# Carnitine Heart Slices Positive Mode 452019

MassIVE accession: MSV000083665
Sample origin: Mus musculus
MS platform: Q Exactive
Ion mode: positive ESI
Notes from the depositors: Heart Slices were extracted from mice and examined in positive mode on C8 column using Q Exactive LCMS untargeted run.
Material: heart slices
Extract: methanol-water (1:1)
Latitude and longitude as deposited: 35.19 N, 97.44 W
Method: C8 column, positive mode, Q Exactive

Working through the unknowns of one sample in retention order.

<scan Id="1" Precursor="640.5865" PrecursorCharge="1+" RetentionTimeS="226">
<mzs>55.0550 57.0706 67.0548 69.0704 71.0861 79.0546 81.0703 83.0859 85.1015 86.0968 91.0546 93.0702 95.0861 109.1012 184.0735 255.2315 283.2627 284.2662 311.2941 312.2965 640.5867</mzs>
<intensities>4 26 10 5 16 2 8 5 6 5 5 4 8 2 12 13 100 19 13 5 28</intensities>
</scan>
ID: Best ion formula, uncertain: C39H78NO5+.
Peaks:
  55.0550 C4H7+
  57.0706 C4H9+
  67.0548 C5H7+
  69.0704 C5H9+
  71.0861 C5H11+
  81.0703 C6H9+
  83.0859 C6H11+
  85.1015 C6H13+
  91.0546 C7H7+
  93.0702 C7H9+
  95.0861 C7H11+
  184.0735 C9H12O4+•
  255.2315 C16H31O2+
  283.2627 C18H35O2+
  311.2941 C20H39O2+
  640.5867 precursor

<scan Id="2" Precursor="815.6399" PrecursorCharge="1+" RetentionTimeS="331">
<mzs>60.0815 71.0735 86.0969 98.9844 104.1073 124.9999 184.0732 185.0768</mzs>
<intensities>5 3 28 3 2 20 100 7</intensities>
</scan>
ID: Fragments with one fitting formula: 86.0969 C5H12N+, 60.0815 C3H10N+. No confident formula. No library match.

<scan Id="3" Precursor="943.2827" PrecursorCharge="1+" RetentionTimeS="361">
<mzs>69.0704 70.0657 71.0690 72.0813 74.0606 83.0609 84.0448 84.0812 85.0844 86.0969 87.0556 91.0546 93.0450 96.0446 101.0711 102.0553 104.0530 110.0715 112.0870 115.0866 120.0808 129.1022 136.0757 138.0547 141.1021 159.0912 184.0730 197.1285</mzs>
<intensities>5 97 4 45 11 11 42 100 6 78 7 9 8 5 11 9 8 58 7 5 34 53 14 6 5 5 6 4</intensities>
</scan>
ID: Fragments with one fitting formula: 120.0808 C8H10N+, 112.0870 C5H10N3+, 110.0715 C5H8N3+, 102.0553 C4H8NO2+, 101.0711 C4H9N2O+, 93.0450 C5H5N2+, 91.0546 C7H7+, 87.0556 C3H7N2O+, 86.0969 C5H12N+, 84.0812 C5H10N+, 84.0448 C4H6NO+, 83.0609 C4H7N2+, 74.0606 C3H8NO+, 72.0813 C4H10N+, 70.0657 C4H8N+, 69.0704 C5H9+. No confident formula. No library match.

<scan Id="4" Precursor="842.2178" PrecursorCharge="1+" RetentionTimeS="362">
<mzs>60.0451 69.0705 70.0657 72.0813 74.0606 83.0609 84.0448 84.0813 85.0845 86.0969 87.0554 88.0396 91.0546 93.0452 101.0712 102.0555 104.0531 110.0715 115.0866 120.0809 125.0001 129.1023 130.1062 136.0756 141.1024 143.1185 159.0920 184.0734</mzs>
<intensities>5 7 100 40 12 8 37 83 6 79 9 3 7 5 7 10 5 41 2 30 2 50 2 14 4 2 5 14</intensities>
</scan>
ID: Fragments with one fitting formula: 159.0920 C10H11N2+, 120.0809 C8H10N+, 110.0715 C5H8N3+, 102.0555 C4H8NO2+, 101.0712 C4H9N2O+, 91.0546 C7H7+, 87.0554 C3H7N2O+, 86.0969 C5H12N+, 84.0813 C5H10N+, 84.0448 C4H6NO+, 83.0609 C4H7N2+, 74.0606 C3H8NO+, 72.0813 C4H10N+, 70.0657 C4H8N+, 69.0705 C5H9+, 60.0451 C2H6NO+. No confident formula. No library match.

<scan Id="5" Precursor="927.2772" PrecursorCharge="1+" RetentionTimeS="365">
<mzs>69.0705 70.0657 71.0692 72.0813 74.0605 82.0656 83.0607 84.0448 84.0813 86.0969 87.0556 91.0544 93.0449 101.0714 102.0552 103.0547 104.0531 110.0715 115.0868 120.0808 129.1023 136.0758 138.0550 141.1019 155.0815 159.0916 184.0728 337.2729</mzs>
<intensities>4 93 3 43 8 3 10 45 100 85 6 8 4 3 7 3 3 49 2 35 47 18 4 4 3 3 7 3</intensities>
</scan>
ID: Fragments with one fitting formula: 120.0808 C8H10N+, 110.0715 C5H8N3+, 102.0552 C4H8NO2+, 91.0544 C7H7+, 87.0556 C3H7N2O+, 86.0969 C5H12N+, 84.0813 C5H10N+, 84.0448 C4H6NO+, 83.0607 C4H7N2+, 74.0605 C3H8NO+, 72.0813 C4H10N+, 70.0657 C4H8N+. No confident formula. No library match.

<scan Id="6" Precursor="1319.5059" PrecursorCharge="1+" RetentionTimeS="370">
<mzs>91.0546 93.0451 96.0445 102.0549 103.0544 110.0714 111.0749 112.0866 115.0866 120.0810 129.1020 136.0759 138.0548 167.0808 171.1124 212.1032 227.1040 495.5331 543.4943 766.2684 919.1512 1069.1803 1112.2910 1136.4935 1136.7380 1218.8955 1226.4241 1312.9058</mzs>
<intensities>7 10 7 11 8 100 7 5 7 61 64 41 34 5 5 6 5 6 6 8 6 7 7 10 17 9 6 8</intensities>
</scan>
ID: Fragments with one fitting formula: 120.0810 C8H10N+, 115.0866 C5H11N2O+, 112.0866 C5H10N3+, 110.0714 C5H8N3+, 103.0544 C8H7+, 102.0549 C4H8NO2+, 93.0451 C5H5N2+, 91.0546 C7H7+. No confident formula. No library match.

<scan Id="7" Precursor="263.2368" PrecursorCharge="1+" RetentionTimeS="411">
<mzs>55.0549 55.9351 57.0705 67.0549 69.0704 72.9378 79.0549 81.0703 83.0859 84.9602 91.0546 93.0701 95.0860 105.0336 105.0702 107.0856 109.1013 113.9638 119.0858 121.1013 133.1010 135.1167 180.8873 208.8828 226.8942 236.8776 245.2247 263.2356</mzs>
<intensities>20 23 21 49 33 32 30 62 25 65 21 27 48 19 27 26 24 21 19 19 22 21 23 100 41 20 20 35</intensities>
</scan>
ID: Ion formula C18H31O+; adduct and structure open. (p = 0.96).
Peaks:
  55.0549 C4H7+
  57.0705 C4H9+
  67.0549 C5H7+ (loss of C13H24O)
  69.0704 C5H9+ (loss of C13H22O)
  79.0549 C6H7+ (loss of C12H24O)
  81.0703 C6H9+ (loss of C12H22O)
  83.0859 C6H11+ (loss of C12H20O)
  91.0546 C7H7+ (loss of C11H24O)
  93.0701 C7H9+ (loss of C11H22O)
  95.0860 C7H11+ (loss of C11H20O)
  105.0702 C8H9+ (loss of C10H22O)
  107.0856 C8H11+ (loss of C10H20O)
  109.1013 C8H13+ (loss of C10H18O)
  119.0858 C9H11+ (loss of C9H20O)
  121.1013 C9H13+ (loss of C9H18O)
  133.1010 C10H13+ (loss of C8H18O)
  135.1167 C10H15+ (loss of C8H16O)
  263.2356 precursor

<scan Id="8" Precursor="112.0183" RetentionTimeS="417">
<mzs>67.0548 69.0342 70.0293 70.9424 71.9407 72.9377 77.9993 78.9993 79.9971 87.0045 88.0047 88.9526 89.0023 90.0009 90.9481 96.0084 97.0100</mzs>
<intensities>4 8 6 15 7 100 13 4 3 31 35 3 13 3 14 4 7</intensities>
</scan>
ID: No confident formula. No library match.
